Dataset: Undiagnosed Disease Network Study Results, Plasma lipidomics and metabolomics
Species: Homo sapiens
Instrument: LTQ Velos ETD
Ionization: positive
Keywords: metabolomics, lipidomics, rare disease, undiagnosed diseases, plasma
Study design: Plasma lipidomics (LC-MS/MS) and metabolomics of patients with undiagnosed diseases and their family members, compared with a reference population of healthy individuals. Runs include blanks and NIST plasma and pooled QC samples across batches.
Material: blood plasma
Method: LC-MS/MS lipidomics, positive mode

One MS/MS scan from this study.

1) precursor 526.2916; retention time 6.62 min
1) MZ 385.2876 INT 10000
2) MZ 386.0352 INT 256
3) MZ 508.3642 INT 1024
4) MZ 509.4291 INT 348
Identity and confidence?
Probably LPE 22:6, C27H44NO7P, as [M+H]+. This scan alone may not settle the call. Confidence 0.73.
